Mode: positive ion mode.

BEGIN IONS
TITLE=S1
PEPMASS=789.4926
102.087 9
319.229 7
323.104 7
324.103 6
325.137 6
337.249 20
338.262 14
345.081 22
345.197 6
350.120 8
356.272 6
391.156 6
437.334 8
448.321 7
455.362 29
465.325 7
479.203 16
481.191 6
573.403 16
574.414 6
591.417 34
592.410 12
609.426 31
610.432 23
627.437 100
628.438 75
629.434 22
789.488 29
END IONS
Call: Precursor loses C6H10O5 to 627.437, C6H12O6 to 609.426. tR 15.5 min.

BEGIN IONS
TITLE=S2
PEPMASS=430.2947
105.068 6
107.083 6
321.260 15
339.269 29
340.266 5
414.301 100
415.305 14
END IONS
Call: The ion is C26H40NO4+. Another ion of the same compound would help confirm this. tR 15.5 min.

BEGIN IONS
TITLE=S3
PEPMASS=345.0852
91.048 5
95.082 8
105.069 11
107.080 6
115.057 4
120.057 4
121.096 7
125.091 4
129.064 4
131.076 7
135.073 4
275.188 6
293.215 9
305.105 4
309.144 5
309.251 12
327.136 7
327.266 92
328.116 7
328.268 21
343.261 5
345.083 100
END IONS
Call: The ion is C18H14N2NaO4+. Another ion of the same compound would help confirm this. tR 15.4 min.

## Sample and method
Organism or sample type: Bacillus subtilis
Acquired on: micrOTOF-Q II
Run details: medium: A1 liquid medium; method: C18 reverse phase, ESI positive, micrOTOF-Q II; material: bacterial culture extract; extract: ethyl acetate; insecticidal activity class: A
Study: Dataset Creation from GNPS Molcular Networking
Tags: Marine, Bacteria
